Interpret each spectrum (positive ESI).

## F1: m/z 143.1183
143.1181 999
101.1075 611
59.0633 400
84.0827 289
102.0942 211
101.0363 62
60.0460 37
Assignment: Best ion formula, uncertain: C7H15N2O+. This spectrum alone may not be enough to confirm it. RT 2.9 min.

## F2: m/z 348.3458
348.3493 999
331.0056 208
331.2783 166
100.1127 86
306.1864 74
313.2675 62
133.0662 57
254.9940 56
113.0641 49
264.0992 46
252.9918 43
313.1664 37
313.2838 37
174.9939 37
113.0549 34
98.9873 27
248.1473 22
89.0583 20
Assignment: Small ions: 100.1127 C6H14N+. RT 2.8 min.

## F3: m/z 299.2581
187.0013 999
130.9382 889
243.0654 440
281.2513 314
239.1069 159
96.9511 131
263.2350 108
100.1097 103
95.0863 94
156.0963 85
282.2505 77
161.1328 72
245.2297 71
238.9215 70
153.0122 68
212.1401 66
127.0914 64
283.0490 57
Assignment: Best ion formula, uncertain: C18H35O3+. This scan alone may not settle the call. Some main peaks are unassigned, so the spectrum may be mixed. RT 2.9 min.

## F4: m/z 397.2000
397.1998 999 C24H29O5+ precursor
119.0857 842 C9H11+
263.1240 245
133.0647 175 C9H9O+
135.0810 157 C9H11O+
171.1167 48 C13H15+
129.0540 46 C6H9O3+
315.2380 44
173.1264 43
296.1714 42
211.1050 36
207.1069 35
Assignment: Ion formula C24H29O5+; adduct and structure open. This scan alone may not settle the call. RT 2.6 min.

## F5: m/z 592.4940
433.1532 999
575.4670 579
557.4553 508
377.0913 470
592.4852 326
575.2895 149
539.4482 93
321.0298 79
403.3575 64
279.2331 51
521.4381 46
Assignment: Ion C36H66NO5+, likely [M+NH4]+ of C36H62O5; structure open. RT 2.8 min.

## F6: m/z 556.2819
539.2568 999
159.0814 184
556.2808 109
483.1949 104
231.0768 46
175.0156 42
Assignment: Losses from the precursor: NH3 to 539.2568. Formula candidates: C30H39FN3O6+ (88% of fragment height). RT 2.9 min.

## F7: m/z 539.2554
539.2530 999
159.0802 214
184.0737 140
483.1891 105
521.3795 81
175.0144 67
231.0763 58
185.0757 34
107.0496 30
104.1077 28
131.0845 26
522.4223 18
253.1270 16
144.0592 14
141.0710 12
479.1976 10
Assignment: Small ions: 107.0496 C7H7O+, 104.1077 C5H14NO+. RT 2.8 min.

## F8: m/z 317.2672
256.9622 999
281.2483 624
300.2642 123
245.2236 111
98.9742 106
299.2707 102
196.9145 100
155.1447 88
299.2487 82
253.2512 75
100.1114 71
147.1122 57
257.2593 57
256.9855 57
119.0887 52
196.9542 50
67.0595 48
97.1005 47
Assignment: Ion formula C18H37O4+; adduct and structure open. This scan alone may not settle the call. RT 2.9 min.

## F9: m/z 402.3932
402.3947 999 C24H52NO3+ precursor
100.1129 960 C6H14N+
367.3598 102
83.0866 89
88.1137 57
342.1035 49
Assignment: Best ion formula, uncertain: C24H52NO3+. This scan alone may not settle the call. RT 2.8 min.

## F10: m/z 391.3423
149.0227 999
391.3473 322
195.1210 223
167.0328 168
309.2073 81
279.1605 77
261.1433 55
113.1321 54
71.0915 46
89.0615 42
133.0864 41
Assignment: Ion formula C22H47O5+; adduct and structure open. This scan alone may not settle the call. RT 2.6 min.

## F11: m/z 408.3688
195.1229 999 C8H19O5+
391.3420 800 C22H47O5+ (NH3 lost)
408.3681 614 C22H50NO5+ precursor
133.0861 180
89.0608 154
177.1120 59
151.0961 48 C6H15O4+
Assignment: Tentatively 2-[2-[2-(2-tetradecoxyethoxy)ethoxy]ethoxy]ethanol, CCCCCCCCCCCCCCOCCOCCOCCOCCO or a related isomer (C22H46O5, [M+NH4]+). RT 2.6 min.
Chance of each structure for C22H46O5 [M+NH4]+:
- 51% 2-[2-[2-(2-tetradecoxyethoxy)ethoxy]ethoxy]ethanol, CCCCCCCCCCCCCCOCCOCCOCCOCCO
- 49% none of these

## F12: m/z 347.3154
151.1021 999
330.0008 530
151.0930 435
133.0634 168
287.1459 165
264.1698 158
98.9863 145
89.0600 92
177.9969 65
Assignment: Ion formula C20H43O4+; adduct and structure open. This scan alone may not settle the call. RT 2.6 min.

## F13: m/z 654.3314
637.3041 999 C33H51O8P2+ (NH3 lost)
581.2418 345 C29H43O8P2+ (C4H11N lost)
654.3300 178 C33H54NO8P2+ precursor
525.1799 108 C25H35O8P2+
Assignment: [M+NH4]+ of C33H50O8P2; best candidate, uncertain: CC(C)(C)c1ccc(OP2(=O)OCC3(CO2)COP(=O)(Oc2ccc(C(C)(C)C)cc2C(C)(C)C)OC3)c(C(C)(C)C)c1. RT 2.7 min.
Chance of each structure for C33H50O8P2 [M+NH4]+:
- 63% CC(C)(C)c1ccc(OP2(=O)OCC3(CO2)COP(=O)(Oc2ccc(C(C)(C)C)cc2C(C)(C)C)OC3)c(C(C)(C)C)c1
- 37% none of these

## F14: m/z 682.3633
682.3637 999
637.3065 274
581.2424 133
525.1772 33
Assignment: Losses from the precursor: C2H7N to 637.3065. Formula candidates: C35H56NO10S+ (94% of fragment height). RT 2.6 min.

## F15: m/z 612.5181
279.2311 999 C18H31O2+
577.4808 973 C36H65O5+ (H2O + NH3 lost)
595.4937 907 C36H67O6+ (NH3 lost)
612.5181 646 C36H70NO6+ precursor
559.4713 481 C36H63O4+ (2 H2O + NH3 lost)
297.2417 247 C18H33O3+
315.2521 197 C18H35O4+
405.3719 189 C27H49O2+
391.3620 133
281.2471 119 C18H33O2+
317.2673 110 C18H37O4+
435.3456 95
541.4643 77 C36H61O3+ (H9NO3 lost)
419.3480 62
263.2331 56
261.2189 56
299.2564 52
277.2133 50
Assignment: Ion C36H70NO6+, likely [M+NH4]+ of C36H66O6; structure open. RT 2.6 min.

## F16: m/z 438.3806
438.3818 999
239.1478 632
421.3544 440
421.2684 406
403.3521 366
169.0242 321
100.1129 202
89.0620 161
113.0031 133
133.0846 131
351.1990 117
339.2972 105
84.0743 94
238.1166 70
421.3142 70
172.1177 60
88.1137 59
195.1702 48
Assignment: Losses from the precursor: NH3 to 421.3544. Small ions: 169.0242 C6H5N2O4+, 100.1129 C6H14N+. RT 2.9 min.

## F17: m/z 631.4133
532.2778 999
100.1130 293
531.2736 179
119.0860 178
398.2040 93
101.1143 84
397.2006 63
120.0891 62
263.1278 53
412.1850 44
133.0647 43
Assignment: Small ions: 119.0860 C9H11+, 100.1130 C6H14N+. RT 2.8 min.

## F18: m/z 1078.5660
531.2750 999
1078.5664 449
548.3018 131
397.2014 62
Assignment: Best ion formula, uncertain: C66H80NO12+. Another ion of the same compound would help confirm this. Some main peaks are unassigned, so the spectrum may be mixed. RT 2.6 min.

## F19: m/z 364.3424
151.0969 999 C6H15O4+
364.3434 423 C20H46NO4+ precursor
347.3161 400 C20H43O4+ (NH3 lost)
89.0610 246
133.0865 86
Assignment: Likely 2-[2-(2-tetradecoxyethoxy)ethoxy]ethanol, CCCCCCCCCCCCCCOCCOCCOCCO or a close isomer (C20H42O4, [M+NH4]+). RT 2.7 min.
Chance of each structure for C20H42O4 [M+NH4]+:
- 72% 2-[2-(2-tetradecoxyethoxy)ethoxy]ethanol, CCCCCCCCCCCCCCOCCOCCOCCO
- 28% none of these

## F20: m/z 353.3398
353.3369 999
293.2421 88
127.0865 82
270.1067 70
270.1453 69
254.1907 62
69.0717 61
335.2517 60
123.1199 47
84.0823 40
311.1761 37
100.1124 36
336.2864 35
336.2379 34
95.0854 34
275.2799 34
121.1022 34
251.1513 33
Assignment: Small ions: 100.1124 C6H14N+, 95.0854 C7H11+. RT 2.7 min.

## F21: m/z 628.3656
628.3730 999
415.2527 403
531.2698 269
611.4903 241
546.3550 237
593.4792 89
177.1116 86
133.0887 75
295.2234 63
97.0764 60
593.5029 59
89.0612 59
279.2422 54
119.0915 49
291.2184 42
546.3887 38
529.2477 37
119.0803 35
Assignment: Small ions: 97.0764 C5H9N2+. RT 2.5 min.

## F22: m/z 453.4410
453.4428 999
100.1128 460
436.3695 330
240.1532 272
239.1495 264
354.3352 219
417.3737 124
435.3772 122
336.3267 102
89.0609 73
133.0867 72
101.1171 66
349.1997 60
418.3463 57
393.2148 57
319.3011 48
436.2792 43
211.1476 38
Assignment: Small ions: 133.0867 C6H13O3+, 100.1128 C6H14N+. Commonly read as 133.0867 (polyethylene glycol unit), though other structures fit. RT 2.7 min.

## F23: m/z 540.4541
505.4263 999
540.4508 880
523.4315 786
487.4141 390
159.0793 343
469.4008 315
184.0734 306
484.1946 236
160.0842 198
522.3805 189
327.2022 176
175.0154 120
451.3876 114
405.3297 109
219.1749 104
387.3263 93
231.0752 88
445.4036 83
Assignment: No confident match or formula. RT 2.8 min.

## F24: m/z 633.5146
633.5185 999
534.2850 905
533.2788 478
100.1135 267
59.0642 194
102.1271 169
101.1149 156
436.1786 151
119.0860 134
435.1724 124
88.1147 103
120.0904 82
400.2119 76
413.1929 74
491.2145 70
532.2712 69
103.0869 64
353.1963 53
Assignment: Small ions: 119.0860 C9H11+, 103.0869 C4H11N2O+, 102.1271 C6H16N+. RT 2.9 min.

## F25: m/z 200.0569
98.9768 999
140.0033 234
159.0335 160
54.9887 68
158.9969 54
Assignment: Probably not a sample metabolite as such: calcium adduct ion, CaC5H15NO3Na+. RT 2.8 min.

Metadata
Organism: Homo sapiens
Study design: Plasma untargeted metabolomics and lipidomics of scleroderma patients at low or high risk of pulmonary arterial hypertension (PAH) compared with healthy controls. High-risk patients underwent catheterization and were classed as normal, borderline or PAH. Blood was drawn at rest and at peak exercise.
Treatment: peak exercise
Clinical group: healthy control
Material: plasma
Method: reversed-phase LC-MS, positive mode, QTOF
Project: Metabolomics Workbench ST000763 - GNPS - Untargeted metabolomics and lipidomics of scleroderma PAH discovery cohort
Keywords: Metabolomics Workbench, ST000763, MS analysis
